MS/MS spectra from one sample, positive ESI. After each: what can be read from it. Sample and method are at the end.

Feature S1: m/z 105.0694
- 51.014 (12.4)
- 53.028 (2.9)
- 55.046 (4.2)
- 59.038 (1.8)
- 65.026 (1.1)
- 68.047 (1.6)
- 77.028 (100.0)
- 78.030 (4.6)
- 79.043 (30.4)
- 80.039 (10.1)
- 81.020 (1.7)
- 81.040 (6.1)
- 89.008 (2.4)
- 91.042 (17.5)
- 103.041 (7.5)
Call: Tentative composition C8H9+. This scan alone may not settle the call. Much of the strong signal is not assigned to this ion. Retention time: 1.7 min.

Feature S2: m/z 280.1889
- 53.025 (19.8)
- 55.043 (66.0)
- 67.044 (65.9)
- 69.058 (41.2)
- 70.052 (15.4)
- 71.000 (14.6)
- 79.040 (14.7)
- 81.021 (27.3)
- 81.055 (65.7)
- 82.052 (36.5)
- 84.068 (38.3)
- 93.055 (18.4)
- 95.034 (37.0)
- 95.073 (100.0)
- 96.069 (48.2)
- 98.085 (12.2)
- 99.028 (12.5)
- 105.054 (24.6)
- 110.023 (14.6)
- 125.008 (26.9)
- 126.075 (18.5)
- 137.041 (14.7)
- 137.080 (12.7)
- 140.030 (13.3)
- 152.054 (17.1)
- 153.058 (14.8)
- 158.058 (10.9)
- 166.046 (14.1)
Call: Tentative composition C16H26NO3+. This scan alone may not settle the call. Much of the strong signal is not assigned to this ion. Retention time: 1.6 min.

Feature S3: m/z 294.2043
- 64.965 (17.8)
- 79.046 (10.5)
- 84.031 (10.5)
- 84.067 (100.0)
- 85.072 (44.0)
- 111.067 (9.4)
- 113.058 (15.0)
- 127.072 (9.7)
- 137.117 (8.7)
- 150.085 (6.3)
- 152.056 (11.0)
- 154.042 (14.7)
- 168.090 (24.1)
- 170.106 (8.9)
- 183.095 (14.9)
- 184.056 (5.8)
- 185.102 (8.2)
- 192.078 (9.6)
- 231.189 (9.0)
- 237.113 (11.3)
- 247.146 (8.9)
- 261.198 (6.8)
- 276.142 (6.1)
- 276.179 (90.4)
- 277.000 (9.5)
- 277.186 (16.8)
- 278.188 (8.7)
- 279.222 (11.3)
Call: Tentative composition C17H28NO3+. This scan alone may not settle the call. Retention time: 1.8 min.

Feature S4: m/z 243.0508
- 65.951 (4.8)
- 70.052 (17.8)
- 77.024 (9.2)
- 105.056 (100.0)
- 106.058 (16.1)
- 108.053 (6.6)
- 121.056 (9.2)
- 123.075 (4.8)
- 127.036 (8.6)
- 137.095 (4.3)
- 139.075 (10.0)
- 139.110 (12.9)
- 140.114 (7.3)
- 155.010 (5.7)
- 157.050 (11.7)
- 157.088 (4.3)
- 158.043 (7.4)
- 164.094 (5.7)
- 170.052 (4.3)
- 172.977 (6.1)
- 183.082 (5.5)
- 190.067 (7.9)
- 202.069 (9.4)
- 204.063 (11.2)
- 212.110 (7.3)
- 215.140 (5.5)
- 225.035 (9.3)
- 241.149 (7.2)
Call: Tentative composition C14H8N2NaO+. This ion alone may not settle the call. Retention time: 1.6 min.

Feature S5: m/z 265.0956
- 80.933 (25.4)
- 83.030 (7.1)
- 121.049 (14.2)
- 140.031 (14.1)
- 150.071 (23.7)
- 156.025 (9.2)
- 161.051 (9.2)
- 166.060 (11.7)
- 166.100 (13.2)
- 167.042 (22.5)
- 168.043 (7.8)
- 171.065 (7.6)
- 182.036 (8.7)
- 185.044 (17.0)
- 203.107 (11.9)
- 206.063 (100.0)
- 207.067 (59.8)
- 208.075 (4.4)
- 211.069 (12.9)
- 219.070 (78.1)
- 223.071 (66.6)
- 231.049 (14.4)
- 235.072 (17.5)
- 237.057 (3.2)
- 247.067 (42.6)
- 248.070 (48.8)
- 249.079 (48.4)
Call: Composition C16H13N2O2+; not identified further. This scan alone may not settle the call. Retention time: 1.3 min.

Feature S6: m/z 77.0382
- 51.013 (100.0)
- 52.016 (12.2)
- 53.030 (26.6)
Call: Tentative composition C6H5+. Retention time: 1.5 min.

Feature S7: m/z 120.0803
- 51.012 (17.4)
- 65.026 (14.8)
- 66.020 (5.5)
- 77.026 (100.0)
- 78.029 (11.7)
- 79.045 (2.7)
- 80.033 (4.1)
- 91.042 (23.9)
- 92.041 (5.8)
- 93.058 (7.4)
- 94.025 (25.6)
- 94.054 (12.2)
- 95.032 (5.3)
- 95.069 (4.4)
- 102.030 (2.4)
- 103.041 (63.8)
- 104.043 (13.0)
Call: Tentative composition C8H10N+. This scan alone may not settle the call. Retention time: 1.3 min.

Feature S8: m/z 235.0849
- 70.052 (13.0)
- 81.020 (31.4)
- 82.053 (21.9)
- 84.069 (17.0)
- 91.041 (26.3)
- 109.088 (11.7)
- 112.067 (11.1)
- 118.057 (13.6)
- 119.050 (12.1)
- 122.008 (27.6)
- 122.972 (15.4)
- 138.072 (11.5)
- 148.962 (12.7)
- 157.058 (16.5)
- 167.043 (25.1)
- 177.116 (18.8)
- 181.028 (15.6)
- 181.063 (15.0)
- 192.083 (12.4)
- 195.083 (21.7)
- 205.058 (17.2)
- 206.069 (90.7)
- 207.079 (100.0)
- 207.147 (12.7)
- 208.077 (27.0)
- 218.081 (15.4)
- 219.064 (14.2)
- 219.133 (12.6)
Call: Composition C15H11N2O+; not identified further. This scan alone may not settle the call. Retention time: 1.4 min.

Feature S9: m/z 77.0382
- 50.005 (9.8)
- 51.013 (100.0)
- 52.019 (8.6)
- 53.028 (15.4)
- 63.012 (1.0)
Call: Tentative composition C6H5+. This scan alone may not settle the call. Much of the strong signal is not assigned to this ion. Retention time: 1.5 min.

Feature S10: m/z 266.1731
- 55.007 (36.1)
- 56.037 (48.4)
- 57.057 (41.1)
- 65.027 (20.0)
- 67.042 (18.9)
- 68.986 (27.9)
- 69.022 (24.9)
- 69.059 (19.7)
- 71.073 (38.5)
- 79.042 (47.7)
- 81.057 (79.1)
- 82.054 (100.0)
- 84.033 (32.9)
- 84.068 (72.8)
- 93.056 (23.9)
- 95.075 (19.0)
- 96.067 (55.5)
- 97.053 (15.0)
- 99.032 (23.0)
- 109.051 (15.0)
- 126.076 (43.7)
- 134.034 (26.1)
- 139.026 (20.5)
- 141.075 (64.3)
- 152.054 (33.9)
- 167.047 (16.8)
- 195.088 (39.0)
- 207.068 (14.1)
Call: Tentative composition C15H24NO3+. This scan alone may not settle the call. Much of the strong signal is not assigned to this ion. Retention time: 1.4 min.

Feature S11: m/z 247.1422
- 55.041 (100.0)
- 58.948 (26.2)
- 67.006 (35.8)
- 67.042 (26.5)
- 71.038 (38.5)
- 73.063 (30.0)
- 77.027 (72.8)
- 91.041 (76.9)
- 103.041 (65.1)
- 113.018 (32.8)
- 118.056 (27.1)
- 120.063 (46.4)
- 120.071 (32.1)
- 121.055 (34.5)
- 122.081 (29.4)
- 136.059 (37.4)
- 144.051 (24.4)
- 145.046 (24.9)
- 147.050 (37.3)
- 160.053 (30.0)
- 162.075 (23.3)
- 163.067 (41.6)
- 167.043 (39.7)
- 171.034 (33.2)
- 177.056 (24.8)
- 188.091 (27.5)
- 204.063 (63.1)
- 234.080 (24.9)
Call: Tentative composition C14H19N2O2+. This scan alone may not settle the call. Much of the strong signal is not assigned to this ion. Retention time: 1.4 min.

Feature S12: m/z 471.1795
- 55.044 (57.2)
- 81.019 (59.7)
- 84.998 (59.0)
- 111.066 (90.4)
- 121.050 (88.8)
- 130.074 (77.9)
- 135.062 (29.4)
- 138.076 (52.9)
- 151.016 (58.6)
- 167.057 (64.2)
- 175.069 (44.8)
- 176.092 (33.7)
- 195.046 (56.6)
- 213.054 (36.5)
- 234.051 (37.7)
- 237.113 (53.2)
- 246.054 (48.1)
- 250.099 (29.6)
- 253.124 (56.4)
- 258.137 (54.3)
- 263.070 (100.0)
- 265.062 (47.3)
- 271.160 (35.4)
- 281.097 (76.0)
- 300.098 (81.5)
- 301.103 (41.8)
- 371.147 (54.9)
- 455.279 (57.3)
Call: [M+Na]+ of C20H32O11, probably CC(O)CC(=O)OC(C)CC(=O)OC(C)CC(=O)OC(C)CC(=O)OC(C)CC(=O)O. This scan alone may not settle the call. Retention time: 1.7 min.
Candidates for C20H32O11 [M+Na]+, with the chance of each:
  0.71 CC(O)CC(=O)OC(C)CC(=O)OC(C)CC(=O)OC(C)CC(=O)OC(C)CC(=O)O
  0.29 none of these
Annotated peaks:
  81.019 CH5O4+
  121.050 C4H9O4+
  213.054 C13H9O3+
  237.113 C13H17O4+
  263.070 C8H16NaO8+
  281.097 C12H18NaO6+

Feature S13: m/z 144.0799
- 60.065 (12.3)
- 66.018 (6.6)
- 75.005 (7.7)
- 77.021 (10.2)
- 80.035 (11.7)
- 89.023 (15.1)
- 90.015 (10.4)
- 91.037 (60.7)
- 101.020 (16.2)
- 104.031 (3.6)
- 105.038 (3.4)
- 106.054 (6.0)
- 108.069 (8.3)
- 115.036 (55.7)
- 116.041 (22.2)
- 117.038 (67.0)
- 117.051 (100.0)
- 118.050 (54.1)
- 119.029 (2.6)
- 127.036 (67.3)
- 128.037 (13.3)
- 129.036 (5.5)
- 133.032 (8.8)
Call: Composition C10H10N+; not identified further. This scan alone may not settle the call. Much of the strong signal is not assigned to this ion. Retention time: 1.5 min.

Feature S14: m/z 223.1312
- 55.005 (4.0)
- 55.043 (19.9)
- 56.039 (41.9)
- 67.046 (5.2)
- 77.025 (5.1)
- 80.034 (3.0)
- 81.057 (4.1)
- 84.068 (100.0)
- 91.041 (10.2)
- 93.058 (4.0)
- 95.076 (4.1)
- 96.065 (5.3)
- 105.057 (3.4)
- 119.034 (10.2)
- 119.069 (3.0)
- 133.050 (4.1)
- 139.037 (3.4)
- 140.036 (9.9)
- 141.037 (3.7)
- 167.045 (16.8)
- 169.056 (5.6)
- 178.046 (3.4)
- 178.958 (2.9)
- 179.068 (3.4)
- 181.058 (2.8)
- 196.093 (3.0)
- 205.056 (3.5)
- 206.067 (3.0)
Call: Tentative composition C11H20NaO3+. This ion alone may not settle the call. Much of the strong signal is not assigned to this ion. Retention time: 1.7 min.

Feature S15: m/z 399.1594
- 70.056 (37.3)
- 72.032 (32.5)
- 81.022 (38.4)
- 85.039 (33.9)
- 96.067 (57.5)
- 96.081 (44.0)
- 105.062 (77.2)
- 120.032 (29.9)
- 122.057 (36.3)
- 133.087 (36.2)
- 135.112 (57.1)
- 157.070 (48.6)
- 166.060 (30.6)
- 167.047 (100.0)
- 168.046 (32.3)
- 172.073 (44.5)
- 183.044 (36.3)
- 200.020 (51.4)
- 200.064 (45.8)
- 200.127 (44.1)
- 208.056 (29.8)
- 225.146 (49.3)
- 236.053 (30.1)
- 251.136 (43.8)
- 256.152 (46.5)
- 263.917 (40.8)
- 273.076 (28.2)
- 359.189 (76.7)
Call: Composition C17H28NaO9+; not identified further. This scan alone may not settle the call. Much of the strong signal is not assigned to this ion. Retention time: 1.8 min.

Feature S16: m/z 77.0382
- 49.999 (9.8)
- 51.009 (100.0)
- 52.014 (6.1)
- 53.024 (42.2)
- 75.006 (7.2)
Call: Tentative composition C6H5+. This scan alone may not settle the call. Retention time: 1.5 min.

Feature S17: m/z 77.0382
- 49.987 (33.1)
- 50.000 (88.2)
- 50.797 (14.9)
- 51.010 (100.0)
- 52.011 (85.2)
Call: Tentative composition C6H5+. This scan alone may not settle the call. Retention time: 1.5 min.

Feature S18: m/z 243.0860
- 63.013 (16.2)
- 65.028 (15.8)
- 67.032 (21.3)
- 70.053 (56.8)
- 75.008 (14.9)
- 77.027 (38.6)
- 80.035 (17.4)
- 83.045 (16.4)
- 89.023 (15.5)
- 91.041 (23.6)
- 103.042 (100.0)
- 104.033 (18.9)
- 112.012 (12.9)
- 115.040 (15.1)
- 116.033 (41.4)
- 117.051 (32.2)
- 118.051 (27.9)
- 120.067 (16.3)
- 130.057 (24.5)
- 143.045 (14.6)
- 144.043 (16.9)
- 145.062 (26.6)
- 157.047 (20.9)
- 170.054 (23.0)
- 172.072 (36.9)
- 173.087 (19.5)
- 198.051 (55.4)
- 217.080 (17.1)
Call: Tentatively lumichrome, Cc1cc2nc3[nH]c(=O)[nH]c(=O)c3nc2cc1C (C12H10N4O2, [M+H]+). This scan alone may not settle the call. Retention time: 1.3 min.
Candidates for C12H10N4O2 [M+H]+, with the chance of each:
  0.53 lumichrome, Cc1cc2nc3[nH]c(=O)[nH]c(=O)c3nc2cc1C
  0.47 none of these
Annotated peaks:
  144.043 C9H6NO+ (loss of C3H5N3O)

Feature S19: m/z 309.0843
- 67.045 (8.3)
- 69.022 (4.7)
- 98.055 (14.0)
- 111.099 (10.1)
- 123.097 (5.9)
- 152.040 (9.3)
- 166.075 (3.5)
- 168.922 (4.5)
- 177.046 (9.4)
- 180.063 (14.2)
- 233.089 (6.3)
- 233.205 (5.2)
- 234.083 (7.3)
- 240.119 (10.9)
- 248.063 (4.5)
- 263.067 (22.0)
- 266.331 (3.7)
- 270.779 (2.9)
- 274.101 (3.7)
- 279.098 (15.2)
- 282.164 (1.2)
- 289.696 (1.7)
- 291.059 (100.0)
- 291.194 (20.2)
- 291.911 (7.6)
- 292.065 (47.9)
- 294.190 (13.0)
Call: Composition C17H13N2O4+; not identified further. This scan alone may not settle the call. Retention time: 1.6 min.

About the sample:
Species: Antarctic bacteria
Acquired on: Agilent QTOF
Medium: IMA
Treatment: sodium nitroprusside (SNP)
Dataset: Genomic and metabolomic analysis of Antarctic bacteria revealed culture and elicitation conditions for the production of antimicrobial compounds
